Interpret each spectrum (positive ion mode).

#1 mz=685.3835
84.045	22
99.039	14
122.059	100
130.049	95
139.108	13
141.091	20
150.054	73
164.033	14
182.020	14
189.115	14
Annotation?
Low-mass fragments fit 84.045 C4H6NO+. Often a marker: 84.045 (glutamate or glutamine fragment); isomers are possible. Observed at 25.6 min.

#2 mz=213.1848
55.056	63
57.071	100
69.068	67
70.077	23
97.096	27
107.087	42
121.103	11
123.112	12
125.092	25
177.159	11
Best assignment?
Best ion formula, uncertain: C13H25O2+. Estimated probability 0.84. Observed at 25.7 min.
Fragment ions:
- m/z 107.087 C8H11+ (loss of C5H14O2)
- m/z 57.071 C4H9+ (loss of C9H16O2)
- m/z 55.056 C4H7+ (loss of C9H18O2)

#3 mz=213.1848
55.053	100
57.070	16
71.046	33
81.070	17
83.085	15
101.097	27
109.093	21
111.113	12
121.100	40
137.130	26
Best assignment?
Best ion formula, uncertain: C13H25O2+. Estimated probability 0.81. Observed at 25.7 min.
Fragment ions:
- m/z 101.097 C6H13O+ (loss of C7H12O)
- m/z 83.085 C6H11+ (loss of C7H14O2)
- m/z 81.070 C6H9+ (loss of C7H16O2)
- m/z 57.070 C4H9+ (loss of C9H16O2)
- m/z 55.053 C4H7+ (loss of C9H18O2)

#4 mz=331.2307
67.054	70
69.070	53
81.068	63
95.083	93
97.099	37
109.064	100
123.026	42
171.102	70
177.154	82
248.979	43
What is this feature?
Low-mass fragments fit 69.070 C5H9+. Observed at 25.8 min.

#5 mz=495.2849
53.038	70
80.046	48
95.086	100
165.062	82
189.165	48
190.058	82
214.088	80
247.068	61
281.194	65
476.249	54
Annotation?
Low-mass fragments fit 95.086 C7H11+. Observed at 25.8 min.

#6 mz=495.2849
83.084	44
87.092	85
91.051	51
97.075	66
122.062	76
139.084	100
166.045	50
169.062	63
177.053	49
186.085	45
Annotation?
Low-mass fragments fit 87.092 C4H11N2+, 83.084 C6H11+. Observed at 25.9 min.

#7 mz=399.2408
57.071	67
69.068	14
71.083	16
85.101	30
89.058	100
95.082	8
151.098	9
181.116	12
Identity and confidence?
C18H39O7S+; most likely C18H38O7S as [M+H]+. No structure assigned. Estimated probability 0.82. Observed at 25.9 min.
Fragment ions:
- m/z 89.058 C4H9O2+
- m/z 85.101 C6H13+
- m/z 57.071 C4H9+
Ranked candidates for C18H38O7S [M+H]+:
- 2-[2-(2-dodecoxyethoxy)ethoxy]ethyl hydrogen sulfate, CCCCCCCCCCCCOCCOCCOCCOS(=O)(=O)O (30%)
- none of these (70%)

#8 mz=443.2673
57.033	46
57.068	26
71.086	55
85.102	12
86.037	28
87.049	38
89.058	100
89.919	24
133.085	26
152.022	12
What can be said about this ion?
Low-mass fragments fit 89.058 C4H9O2+, 85.102 C6H13+, 71.086 C5H11+, 57.068 C4H9+, 57.033 C3H5O+. Often a marker: 89.058 (polyethylene glycol unit); isomers are possible. Observed at 25.9 min.

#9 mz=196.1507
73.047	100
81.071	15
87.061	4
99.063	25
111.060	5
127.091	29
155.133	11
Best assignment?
Reads as siloxane background ion. Estimated probability 0.95. Observed at 26.0 min.

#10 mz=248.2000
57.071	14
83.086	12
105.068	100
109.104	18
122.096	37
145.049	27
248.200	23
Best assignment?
[M+H]+ of C16H25NO; best candidate, uncertain: N-(2-phenylethyl)octanamide, CCCCCCCC(=O)NCCc1ccccc1. Class: Fatty Acyls. Estimated probability 0.55. Observed at 26.0 min.
Fragment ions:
- m/z 248.200 precursor
- m/z 122.096 C8H12N+ (loss of C8H14O)
- m/z 105.068 C8H9+ (loss of C8H17NO)
- m/z 83.086 C6H11+ (loss of C10H15NO)
- m/z 57.071 C4H9+ (loss of C12H17NO)
Ranked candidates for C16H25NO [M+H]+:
- N-(2-phenylethyl)octanamide, CCCCCCCC(=O)NCCc1ccccc1 (55%)
- none of these (45%)

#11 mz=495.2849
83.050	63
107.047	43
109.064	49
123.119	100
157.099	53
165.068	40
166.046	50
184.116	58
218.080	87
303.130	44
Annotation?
Unassigned. Observed at 26.0 min.

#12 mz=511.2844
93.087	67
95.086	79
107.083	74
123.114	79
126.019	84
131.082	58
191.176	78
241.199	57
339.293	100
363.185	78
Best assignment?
Low-mass fragments fit 95.086 C7H11+. Observed at 26.1 min.

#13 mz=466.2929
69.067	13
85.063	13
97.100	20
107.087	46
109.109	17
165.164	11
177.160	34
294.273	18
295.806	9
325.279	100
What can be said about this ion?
The ion is C22H45NO7P+. Some main peaks are unassigned, so the spectrum may be mixed. Observed at 26.1 min.

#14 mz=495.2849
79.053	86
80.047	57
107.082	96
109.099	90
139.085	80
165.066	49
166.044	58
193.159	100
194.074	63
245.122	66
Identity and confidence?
Unassigned. Observed at 26.3 min.

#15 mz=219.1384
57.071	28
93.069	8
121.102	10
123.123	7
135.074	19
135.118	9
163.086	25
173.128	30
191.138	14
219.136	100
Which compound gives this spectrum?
The ion is C14H19O2+. A better scan would help confirm this. Observed at 26.4 min.

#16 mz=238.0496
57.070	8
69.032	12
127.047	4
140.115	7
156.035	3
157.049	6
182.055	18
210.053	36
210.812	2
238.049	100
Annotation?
Mass differences fit CO to 210.053. Low-mass fragments fit 57.070 C4H9+. Observed at 26.5 min.

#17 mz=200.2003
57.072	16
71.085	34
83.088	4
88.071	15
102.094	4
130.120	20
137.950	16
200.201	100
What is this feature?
The ion is C12H26NO+. Observed at 26.5 min.

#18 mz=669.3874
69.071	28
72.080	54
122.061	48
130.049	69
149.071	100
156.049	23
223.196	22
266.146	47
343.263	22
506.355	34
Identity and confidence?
Low-mass fragments fit 72.080 C4H10N+, 69.071 C5H9+. Observed at 26.5 min.

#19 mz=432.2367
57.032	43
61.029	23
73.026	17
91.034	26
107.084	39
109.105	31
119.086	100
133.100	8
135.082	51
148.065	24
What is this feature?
Best ion formula, uncertain: C24H34NO6+. Estimated probability 0.84. Observed at 26.7 min.
Fragment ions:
- m/z 135.082 C9H11O+
- m/z 133.100 C10H13+
- m/z 119.086 C9H11+
- m/z 107.084 C8H11+
- m/z 61.029 C2H5O2+
- m/z 57.032 C3H5O+

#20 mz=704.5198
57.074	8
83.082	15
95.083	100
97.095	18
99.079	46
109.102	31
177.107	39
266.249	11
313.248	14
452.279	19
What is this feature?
Best ion formula, uncertain: C38H75NO8P+. Some main peaks are unassigned, so the spectrum may be mixed. Observed at 26.7 min.

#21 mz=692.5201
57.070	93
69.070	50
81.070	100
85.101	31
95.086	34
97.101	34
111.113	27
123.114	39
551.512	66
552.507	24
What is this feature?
Probably PE 32:0, C37H74NO8P, as [M+H]+. Estimated probability 0.78. Observed at 26.7 min.
Fragment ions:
- m/z 97.101 C7H13+
- m/z 95.086 C7H11+
- m/z 85.101 C6H13+
- m/z 81.070 C6H9+
- m/z 69.070 C5H9+
- m/z 57.070 C4H9+

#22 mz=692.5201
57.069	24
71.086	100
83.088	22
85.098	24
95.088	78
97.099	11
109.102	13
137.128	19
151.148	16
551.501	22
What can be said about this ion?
The ion is C37H75NO8P+. Class: Glycerophospholipids. A better scan would help confirm this. Estimated probability 0.96. Observed at 26.7 min.
Fragment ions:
- m/z 551.501 C35H67O4+ (loss of C2H8NO4P)
- m/z 151.148 C11H19+
- m/z 109.102 C8H13+
- m/z 71.086 C5H11+
- m/z 57.069 C4H9+

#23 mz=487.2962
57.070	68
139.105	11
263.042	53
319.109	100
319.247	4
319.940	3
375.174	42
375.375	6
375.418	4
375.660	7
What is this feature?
C29H44O4P+; most likely C29H43O4P as [M+H]+. No structure assigned. Class: Organic phosphoric acids and derivatives. Estimated probability 0.87. Observed at 26.8 min.
Fragment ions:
- m/z 375.174 C21H28O4P+ (loss of C8H16)
- m/z 319.109 C17H20O4P+ (loss of C12H24)
- m/z 57.070 C4H9+
Ranked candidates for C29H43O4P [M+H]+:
- CC(C)(C)c1cc2c(c(C(C)(C)C)c1)OP(=O)(O)Oc1c(cc(C(C)(C)C)cc1C(C)(C)C)C2 (53%)
- CC(C)(C)c1ccc2c(C(C)(C)C)c1Cc1c(C(C)(C)C)ccc(c1C(C)(C)C)OP(=O)(O)O2 (4%)
- COP1(=O)Oc2c(cc(C(C)(C)C)cc2C(C)(C)C)-c2cc(C(C)(C)C)cc(C(C)(C)C)c2O1 (4%)
- CC(C)(C)c1cc2c(c(C(C)(C)C)c1)Cc1c(cc(C(C)(C)C)cc1C(C)(C)C)OP(=O)(O)O2 (4%)
- none of these (35%)

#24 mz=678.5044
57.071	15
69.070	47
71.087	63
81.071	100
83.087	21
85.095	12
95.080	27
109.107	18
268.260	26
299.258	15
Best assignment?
The ion is C36H73NO8P+. Class: Glycerophospholipids. A better scan would help confirm this. Estimated probability 0.94. Observed at 26.8 min.
Fragment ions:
- m/z 299.258 C18H35O3+
- m/z 83.087 C6H11+
- m/z 81.071 C6H9+
- m/z 71.087 C5H11+
- m/z 69.070 C5H9+
- m/z 57.071 C4H9+

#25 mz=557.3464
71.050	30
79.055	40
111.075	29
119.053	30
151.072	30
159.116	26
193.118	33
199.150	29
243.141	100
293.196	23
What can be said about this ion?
Low-mass fragments fit 79.055 C6H7+. Observed at 26.8 min.

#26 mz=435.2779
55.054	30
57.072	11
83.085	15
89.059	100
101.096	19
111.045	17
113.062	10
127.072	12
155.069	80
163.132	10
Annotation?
Low-mass fragments fit 89.059 C4H9O2+, 83.085 C6H11+, 55.054 C4H7+. Often a marker: 89.059 (polyethylene glycol unit); isomers are possible. Observed at 26.8 min.

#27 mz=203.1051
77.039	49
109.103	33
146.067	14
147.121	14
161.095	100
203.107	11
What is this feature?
Best ion formula, uncertain: C13H15O2+. Estimated probability 0.60. Observed at 26.9 min.
Fragment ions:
- m/z 203.107 precursor
- m/z 161.095 C11H13O+ (loss of C2H2O)
- m/z 77.039 C6H5+ (loss of C7H10O2)
Ranked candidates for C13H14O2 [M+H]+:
- octadecanoyl-[ACP], C=C(C)C1Cc2cc(C(C)=O)ccc2O1 (30%)
- none of these (70%)

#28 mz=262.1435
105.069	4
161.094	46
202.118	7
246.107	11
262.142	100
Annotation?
The ion is C15H20NO3+. This ion alone may not settle the call. Observed at 27.0 min.

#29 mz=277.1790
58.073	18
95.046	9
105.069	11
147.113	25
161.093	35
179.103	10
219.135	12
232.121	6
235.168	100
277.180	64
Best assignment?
C17H25O3+; most likely C17H24O3 as [M+H]+. No structure assigned. A better scan would help confirm this. Estimated probability 0.80. Observed at 27.0 min.
Fragment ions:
- m/z 277.180 precursor
- m/z 235.168 C15H23O2+ (loss of C2H2O)
- m/z 219.135 C14H19O2+ (loss of C3H6O)
- m/z 105.069 C8H9+ (loss of C9H16O3)
Ranked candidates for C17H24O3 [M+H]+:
- (2,6-ditert-butyl-4-formylphenyl) acetate, CC(=O)Oc1c(C(C)(C)C)cc(C=O)cc1C(C)(C)C (6%)
- (2,4-ditert-butyl-6-formylphenyl) acetate, CC(=O)Oc1c(C=O)cc(C(C)(C)C)cc1C(C)(C)C (4%)
- (3,6-ditert-butyl-2-formylphenyl) acetate, CC(=O)Oc1c(C(C)(C)C)ccc(C(C)(C)C)c1C=O (3%)
- none of these (87%)

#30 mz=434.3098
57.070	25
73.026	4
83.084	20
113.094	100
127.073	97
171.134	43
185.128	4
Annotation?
C22H44NO7+; most likely C22H40O7 as [M+NH4]+. No structure assigned. A better scan would help confirm this. Estimated probability 0.92. Observed at 27.1 min.
Fragment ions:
- m/z 113.094 C7H13O+
- m/z 83.084 C6H11+
- m/z 73.026 C3H5O2+
- m/z 57.070 C4H9+

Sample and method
Sample origin: Streptomyces sp.
Acquired on: 6530A Q-TOF LC/MS
Project: Mexican Actinobacterial Isolates
